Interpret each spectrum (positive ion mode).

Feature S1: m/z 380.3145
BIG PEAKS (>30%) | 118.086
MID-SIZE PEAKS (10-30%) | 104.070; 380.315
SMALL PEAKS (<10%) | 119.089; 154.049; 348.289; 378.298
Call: Ion C23H42NO3+, likely [M+H]+ of C23H41NO3; structure open. Class: Carboxylic acids and derivatives. Estimated probability 0.93. RT 15.3 min.
Assigned peaks: 104.070 C4H10NO2+ | 118.086 C5H12NO2+ | 154.049 C7H8NO3+ | 348.289 C22H38NO2+ | 380.315 C23H42NO3+ (precursor)

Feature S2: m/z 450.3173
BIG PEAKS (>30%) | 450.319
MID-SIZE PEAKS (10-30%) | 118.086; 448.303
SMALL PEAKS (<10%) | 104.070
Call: Ion formula probably C24H45NNaO5+. This ion alone may not settle the call. RT 15.3 min.

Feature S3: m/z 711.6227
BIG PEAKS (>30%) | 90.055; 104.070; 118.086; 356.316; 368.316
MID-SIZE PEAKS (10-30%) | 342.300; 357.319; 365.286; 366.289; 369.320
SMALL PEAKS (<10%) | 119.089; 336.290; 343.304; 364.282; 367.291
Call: Ion formula probably C42H83N2O6+. Class: Carboxylic acids and derivatives. Estimated probability 0.82. RT 15.4 min.
Assigned peaks: 90.055 C3H8NO2+ | 104.070 C4H10NO2+ | 118.086 C5H12NO2+ | 342.300 C20H40NO3+ | 356.316 C21H42NO3+ | 364.282 C22H38NO3+ | 368.316 C22H42NO3+

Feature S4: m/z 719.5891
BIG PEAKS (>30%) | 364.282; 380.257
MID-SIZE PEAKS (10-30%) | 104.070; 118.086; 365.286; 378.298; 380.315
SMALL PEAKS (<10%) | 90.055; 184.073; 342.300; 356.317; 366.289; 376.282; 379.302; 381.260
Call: Small ions: 118.086 C5H12NO2+, 104.070 C4H10NO2+. RT 15.5 min.

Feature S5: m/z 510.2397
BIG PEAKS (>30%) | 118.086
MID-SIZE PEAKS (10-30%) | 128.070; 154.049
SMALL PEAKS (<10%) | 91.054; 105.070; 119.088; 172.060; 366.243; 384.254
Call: Small ions: 154.049 C7H8NO3+, 118.086 C5H12NO2+. RT 15.6 min.

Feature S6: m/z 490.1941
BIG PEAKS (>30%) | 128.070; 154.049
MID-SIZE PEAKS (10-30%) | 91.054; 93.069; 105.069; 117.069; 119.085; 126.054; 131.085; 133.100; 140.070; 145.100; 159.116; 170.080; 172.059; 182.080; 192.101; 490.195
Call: Small ions: 145.100 C11H13+, 133.100 C10H13+, 131.085 C10H11+, 119.085 C9H11+, 117.069 C9H9+, 105.069 C8H9+, 93.069 C7H9+, 91.054 C7H7+. Tentative formulas, best first: C27H28N3O6+ 0.08. RT 15.7 min.

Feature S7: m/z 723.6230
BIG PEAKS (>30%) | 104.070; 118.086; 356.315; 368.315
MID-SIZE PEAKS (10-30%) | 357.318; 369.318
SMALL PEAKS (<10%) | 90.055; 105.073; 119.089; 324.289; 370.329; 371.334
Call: Small ions: 118.086 C5H12NO2+, 104.070 C4H10NO2+, 90.055 C3H8NO2+. Tentative formulas, best first: C43H83N2O6+ 0.16. RT 15.7 min.

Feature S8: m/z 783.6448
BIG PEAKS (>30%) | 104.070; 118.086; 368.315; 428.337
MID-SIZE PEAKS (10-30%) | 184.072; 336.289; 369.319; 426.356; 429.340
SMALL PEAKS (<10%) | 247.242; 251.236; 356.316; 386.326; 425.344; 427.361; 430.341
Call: Small ions: 118.086 C5H12NO2+, 104.070 C4H10NO2+. RT 15.9 min.

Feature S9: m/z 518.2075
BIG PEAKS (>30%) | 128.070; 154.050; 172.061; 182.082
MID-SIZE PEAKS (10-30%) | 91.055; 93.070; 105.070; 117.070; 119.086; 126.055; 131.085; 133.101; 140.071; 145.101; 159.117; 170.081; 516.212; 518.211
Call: Small ions: 170.081 C8H12NO3+, 159.117 C12H15+, 154.050 C7H8NO3+, 145.101 C11H13+, 140.071 C7H10NO2+, 133.101 C10H13+, 131.085 C10H11+, 128.070 C6H10NO2+, 126.055 C6H8NO2+, 119.086 C9H11+, 117.070 C9H9+, 105.070 C8H9+, 93.070 C7H9+, 91.055 C7H7+. Tentative formulas, best first: C30H33NO5P+ 0.15. RT 16.2 min.

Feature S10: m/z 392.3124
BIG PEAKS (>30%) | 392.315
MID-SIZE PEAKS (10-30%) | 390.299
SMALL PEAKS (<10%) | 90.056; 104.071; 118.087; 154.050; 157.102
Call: Ion C22H43NNaO3+, likely [M+Na]+ of C22H43NO3; structure open. This ion alone may not settle the call. Estimated probability 0.92. RT 16.3 min.
Assigned peaks: 90.056 C3H8NO2+ | 104.071 C4H10NO2+ | 118.087 C5H12NO2+ | 157.102 C12H13+ | 392.315 C22H43NNaO3+ (precursor)

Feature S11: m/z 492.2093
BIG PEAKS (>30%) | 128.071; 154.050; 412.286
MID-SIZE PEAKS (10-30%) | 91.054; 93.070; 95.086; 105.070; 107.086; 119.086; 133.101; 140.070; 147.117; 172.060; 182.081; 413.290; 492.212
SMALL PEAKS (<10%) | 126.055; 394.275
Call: Small ions: 154.050 C7H8NO3+, 147.117 C11H15+, 140.070 C7H10NO2+, 133.101 C10H13+, 128.071 C6H10NO2+, 126.055 C6H8NO2+, 119.086 C9H11+, 107.086 C8H11+, 105.070 C8H9+, 95.086 C7H11+, 93.070 C7H9+, 91.054 C7H7+. RT 16.3 min.

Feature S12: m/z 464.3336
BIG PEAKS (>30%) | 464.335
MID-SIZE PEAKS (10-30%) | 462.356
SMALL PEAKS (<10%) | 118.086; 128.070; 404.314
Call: Ion formula probably C25H47NNaO5+. This ion alone may not settle the call. RT 16.4 min.

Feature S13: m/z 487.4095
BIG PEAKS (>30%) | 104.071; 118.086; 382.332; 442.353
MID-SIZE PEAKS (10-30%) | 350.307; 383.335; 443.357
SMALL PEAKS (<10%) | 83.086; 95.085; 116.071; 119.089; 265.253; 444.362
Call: Ion formula probably C27H55N2O5+. Estimated probability 0.51. RT 16.5 min.
Assigned peaks: 83.086 C6H11+ | 95.085 C7H11+ | 104.071 C4H10NO2+ | 116.071 C5H10NO2+ | 118.086 C5H12NO2+ | 265.253 C18H33O+ | 382.332 C23H44NO3+ | 442.353 C25H48NO5+

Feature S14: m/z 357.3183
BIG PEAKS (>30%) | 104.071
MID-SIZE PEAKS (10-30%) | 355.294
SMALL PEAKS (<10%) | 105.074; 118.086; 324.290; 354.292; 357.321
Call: Small ions: 118.086 C5H12NO2+, 104.071 C4H10NO2+. RT 16.5 min.

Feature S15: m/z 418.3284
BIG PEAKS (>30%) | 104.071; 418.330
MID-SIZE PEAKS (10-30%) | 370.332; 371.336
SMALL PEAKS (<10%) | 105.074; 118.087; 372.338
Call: Ion C24H45NNaO3+, likely [M+Na]+ of C24H45NO3; structure open. Class: Carboxylic acids and derivatives. This ion alone may not settle the call. Estimated probability 0.80. RT 16.6 min.
Assigned peaks: 104.071 C4H10NO2+ | 118.087 C5H12NO2+ | 370.332 C22H44NO3+ | 418.330 C24H45NNaO3+ (precursor)

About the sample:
Sample origin: Melophlus (sponge)
Study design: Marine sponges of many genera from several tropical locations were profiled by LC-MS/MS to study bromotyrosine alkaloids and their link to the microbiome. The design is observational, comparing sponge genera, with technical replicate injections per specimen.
Material: frozen sponge tissue
Setting: Guam
Method: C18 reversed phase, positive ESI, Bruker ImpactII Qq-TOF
Extract: dichloromethane-methanol (1:1)
Study: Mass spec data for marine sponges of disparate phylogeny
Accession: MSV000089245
